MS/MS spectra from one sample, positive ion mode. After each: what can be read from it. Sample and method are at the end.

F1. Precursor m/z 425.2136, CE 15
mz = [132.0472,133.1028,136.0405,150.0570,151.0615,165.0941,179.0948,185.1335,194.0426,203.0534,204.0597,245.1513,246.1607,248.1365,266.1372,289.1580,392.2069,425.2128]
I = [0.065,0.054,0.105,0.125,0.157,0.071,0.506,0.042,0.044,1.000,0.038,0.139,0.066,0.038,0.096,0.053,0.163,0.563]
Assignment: Mass differences fit C6H12O6 to 245.1513. Small ions: 133.1028 C10H13+. Eluted at 6.3 min.

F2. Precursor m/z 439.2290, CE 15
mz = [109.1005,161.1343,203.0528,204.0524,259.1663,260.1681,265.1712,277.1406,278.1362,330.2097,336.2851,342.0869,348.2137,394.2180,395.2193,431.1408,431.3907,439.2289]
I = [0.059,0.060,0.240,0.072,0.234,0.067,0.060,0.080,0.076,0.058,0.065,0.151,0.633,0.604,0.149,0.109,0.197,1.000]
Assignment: Mass differences fit C6H12O6 to 259.1663. Eluted at 6.8 min.

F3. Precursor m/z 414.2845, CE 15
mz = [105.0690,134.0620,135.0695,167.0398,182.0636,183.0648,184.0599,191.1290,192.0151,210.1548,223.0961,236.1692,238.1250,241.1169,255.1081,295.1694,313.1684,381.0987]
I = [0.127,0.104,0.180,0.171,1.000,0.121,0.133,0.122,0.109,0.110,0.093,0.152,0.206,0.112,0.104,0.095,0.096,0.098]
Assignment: Not annotated. Eluted at 6.6 min.

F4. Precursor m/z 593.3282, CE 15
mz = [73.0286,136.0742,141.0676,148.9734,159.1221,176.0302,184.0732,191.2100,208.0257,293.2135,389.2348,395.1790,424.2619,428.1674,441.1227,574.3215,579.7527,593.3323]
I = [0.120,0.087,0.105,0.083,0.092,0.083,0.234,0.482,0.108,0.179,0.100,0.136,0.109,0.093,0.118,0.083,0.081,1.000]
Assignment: Small ions: 73.0286 C3H5O2+. Eluted at 6.7 min.

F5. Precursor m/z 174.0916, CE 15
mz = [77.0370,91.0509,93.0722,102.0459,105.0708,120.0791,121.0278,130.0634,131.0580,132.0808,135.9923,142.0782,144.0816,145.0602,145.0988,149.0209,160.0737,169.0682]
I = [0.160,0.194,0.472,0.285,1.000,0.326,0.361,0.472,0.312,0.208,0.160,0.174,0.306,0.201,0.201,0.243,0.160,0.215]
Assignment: Tentative composition C11H12NO+. May be an in-source fragment. Some main peaks are unassigned, so the spectrum may be mixed. Eluted at 7.1 min.

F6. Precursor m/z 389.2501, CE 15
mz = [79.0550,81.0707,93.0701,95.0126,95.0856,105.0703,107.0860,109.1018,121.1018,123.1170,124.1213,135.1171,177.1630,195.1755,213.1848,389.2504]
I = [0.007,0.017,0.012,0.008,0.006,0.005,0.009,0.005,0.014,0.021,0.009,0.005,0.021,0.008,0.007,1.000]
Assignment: Candidate ion formulas, none certain: C27H33O2+ 0.31; C20H37O7+ 0.15. Small ions: 121.1018 C9H13+, 109.1018 C8H13+, 107.0860 C8H11+, 105.0703 C8H9+, 81.0707 C6H9+, 79.0550 C6H7+. Eluted at 6.7 min.

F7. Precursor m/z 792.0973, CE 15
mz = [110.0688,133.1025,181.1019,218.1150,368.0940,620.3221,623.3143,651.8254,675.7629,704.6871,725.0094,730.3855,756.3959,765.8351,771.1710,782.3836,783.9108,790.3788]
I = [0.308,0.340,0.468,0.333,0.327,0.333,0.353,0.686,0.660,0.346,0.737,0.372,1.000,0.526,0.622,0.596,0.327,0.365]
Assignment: Small ions: 133.1025 C10H13+. The spectrum may be mixed. Eluted at 6.9 min.

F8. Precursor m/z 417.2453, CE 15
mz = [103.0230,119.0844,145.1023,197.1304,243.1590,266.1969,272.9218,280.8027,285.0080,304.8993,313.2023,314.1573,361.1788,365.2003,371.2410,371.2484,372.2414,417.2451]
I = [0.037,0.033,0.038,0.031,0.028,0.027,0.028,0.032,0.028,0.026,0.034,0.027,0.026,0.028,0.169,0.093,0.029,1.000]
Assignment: Mass differences fit CH2O2 to 371.2410. Small ions: 145.1023 C11H13+. Eluted at 7.4 min.

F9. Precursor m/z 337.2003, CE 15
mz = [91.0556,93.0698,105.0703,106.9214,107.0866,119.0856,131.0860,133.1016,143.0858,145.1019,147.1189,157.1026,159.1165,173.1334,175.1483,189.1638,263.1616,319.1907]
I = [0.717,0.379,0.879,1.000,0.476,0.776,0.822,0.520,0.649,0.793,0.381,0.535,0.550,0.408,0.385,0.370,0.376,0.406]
ion = ["C7H7+","C7H9+","C8H9+","","C8H11+","C9H11+","C10H11+","C10H13+","C11H11+","C11H13+","C11H15+","C12H13+","C12H15+","C13H17+","C13H19+","C14H21+","","C19H27O4+ (loss of H2O)"]
Assignment: Tentative composition C19H29O5+. May be an in-source fragment. The spectrum may be mixed. Eluted at 7.5 min.

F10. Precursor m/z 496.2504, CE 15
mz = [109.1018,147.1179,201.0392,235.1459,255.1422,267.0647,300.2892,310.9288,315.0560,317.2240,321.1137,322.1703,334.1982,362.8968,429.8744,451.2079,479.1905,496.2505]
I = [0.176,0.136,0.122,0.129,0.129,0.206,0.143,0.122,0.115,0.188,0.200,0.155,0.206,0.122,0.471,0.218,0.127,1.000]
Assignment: Mass differences fit C6H10O5 to 334.1982. Small ions: 147.1179 C11H15+, 109.1018 C8H13+. Eluted at 6.6 min.

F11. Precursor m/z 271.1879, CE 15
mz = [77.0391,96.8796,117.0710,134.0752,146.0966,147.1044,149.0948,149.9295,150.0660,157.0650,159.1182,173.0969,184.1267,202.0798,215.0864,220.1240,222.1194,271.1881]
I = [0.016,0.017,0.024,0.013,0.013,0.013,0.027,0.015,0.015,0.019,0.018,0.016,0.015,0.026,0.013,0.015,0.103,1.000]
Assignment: Not annotated. Eluted at 7.5 min.

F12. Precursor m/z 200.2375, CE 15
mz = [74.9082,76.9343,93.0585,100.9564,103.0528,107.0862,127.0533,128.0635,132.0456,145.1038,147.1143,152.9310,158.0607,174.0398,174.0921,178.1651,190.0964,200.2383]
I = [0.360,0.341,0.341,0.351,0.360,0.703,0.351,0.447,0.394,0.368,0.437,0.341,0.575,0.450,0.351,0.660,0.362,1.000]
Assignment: Tentative composition C13H30N+. Some main peaks are unassigned, so the spectrum may be mixed. Eluted at 7.3 min.

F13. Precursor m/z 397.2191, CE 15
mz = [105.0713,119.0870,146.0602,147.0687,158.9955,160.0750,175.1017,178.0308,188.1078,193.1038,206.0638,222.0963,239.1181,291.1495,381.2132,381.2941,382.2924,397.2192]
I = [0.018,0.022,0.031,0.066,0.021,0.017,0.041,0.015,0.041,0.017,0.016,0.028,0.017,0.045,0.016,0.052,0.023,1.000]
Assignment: Small ions: 119.0870 C9H11+, 105.0713 C8H9+. Eluted at 6.6 min.

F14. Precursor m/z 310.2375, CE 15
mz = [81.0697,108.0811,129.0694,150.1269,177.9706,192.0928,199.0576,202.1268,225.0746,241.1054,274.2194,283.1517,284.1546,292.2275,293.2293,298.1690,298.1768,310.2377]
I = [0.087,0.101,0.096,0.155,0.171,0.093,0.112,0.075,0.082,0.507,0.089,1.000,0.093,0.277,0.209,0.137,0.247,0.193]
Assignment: Mass differences fit H2O to 292.2275. Eluted at 7.2 min.

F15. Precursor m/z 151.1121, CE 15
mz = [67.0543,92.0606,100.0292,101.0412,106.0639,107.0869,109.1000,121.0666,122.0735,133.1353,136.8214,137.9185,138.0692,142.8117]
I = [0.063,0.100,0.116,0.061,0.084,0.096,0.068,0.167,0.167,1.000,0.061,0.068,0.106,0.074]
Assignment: Tentative composition C10H15O+. Some main peaks are unassigned, so the spectrum may be mixed. The spectrum may be mixed. Eluted at 6.9 min.

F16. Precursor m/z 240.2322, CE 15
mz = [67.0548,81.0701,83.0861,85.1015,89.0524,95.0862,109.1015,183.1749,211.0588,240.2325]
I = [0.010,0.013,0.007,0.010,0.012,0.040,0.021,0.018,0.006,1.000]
ion = ["C5H7+","C6H9+","C6H11+","C6H13+","","C7H11+","C8H13+","C12H23O+ (loss of C3H7N)","","precursor"]
Assignment: Tentative composition C15H30NO+. Eluted at 7.4 min.

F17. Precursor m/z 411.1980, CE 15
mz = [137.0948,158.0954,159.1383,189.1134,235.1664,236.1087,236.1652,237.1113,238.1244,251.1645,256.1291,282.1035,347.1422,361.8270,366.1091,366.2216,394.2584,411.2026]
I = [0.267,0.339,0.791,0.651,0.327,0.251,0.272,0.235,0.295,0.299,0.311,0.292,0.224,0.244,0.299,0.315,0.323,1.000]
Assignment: Mass differences fit C6H8O6 to 235.1664. Eluted at 6.7 min.

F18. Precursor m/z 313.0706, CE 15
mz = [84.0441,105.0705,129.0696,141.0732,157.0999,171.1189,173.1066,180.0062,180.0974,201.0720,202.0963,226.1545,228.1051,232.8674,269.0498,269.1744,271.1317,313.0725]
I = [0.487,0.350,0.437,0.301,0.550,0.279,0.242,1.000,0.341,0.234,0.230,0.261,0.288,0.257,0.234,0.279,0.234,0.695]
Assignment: Ion formula C17H13O6+; adduct and structure open. A better scan would help confirm this. Some main peaks are unassigned, so the spectrum may be mixed. Eluted at 7.0 min.

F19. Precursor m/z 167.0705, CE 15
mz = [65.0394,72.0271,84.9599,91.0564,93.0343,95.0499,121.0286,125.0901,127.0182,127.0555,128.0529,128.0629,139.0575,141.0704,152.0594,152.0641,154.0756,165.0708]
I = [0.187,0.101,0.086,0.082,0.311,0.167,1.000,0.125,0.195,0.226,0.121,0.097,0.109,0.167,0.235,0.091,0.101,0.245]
ion = ["C5H5+","","","","C6H5O+ (loss of C3H6O2)","C6H7O+ (loss of C3H4O2)","C7H5O2+ (loss of C2H6O)","","","","","","","","","","",""]
Assignment: Tentative composition C9H11O3+. Eluted at 7.7 min.
Structure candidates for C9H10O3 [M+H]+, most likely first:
- 8-hydroxy-3,4,4a,5-tetrahydroisochromen-1-one, O=C1OCCC2CC=CC(O)=C12 (0.19)
- Ethyl salicylate, CCOC(=O)c1ccccc1O (0.14)
- ethyl 3-(2-furyl)acrylate, CCOC(=O)C=Cc1ccco1 (0.06)
- something else (0.61)

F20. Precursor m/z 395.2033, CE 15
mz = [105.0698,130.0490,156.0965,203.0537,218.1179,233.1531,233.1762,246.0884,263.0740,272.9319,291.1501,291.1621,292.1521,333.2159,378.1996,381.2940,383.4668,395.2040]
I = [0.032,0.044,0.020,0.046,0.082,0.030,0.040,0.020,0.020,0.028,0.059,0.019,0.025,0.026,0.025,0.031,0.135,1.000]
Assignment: Mass differences fit C6H10O5 to 233.1531. Eluted at 6.5 min.

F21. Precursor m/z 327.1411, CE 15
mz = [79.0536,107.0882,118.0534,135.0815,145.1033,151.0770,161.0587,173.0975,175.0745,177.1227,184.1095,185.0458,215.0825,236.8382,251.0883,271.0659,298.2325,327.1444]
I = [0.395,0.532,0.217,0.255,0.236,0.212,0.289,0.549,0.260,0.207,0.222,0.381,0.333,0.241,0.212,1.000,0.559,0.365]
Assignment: Not annotated. Eluted at 6.4 min.

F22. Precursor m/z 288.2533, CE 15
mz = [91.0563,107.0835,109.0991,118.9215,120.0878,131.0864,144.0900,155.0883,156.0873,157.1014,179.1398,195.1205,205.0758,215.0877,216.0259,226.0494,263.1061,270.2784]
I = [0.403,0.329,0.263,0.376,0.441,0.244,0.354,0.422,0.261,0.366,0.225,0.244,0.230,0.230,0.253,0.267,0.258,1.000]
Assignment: Unknown. Eluted at 7.4 min.

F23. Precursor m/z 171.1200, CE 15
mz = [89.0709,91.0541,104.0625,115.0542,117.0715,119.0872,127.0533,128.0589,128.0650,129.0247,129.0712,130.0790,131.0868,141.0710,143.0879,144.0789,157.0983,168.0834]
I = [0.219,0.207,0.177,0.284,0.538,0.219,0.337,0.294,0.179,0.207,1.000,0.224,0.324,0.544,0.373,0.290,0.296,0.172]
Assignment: Small ions: 131.0868 C10H11+, 129.0712 C10H9+, 117.0715 C9H9+, 89.0709 C3H9N2O+. Eluted at 7.6 min.

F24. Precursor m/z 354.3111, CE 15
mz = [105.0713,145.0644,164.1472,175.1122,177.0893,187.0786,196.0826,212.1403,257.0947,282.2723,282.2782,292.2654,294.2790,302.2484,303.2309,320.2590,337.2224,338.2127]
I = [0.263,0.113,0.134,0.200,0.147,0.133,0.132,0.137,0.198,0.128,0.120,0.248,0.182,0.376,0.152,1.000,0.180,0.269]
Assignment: Candidate ion formulas, none certain: C20H40N3O2+ 0.08. Small ions: 105.0713 C8H9+. Eluted at 7.1 min.

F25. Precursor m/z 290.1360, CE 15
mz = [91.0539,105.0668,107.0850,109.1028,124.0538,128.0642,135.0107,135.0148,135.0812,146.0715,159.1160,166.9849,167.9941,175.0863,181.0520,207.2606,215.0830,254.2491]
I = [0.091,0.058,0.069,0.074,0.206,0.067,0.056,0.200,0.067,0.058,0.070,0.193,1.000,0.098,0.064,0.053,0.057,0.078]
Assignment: Tentative composition C14H21NNaO4+. Another ion of the same compound would help confirm this. Some main peaks are unassigned, so the spectrum may be mixed. Eluted at 7.3 min.

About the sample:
Mass spectrometer: Waters SYNAPT G2-S
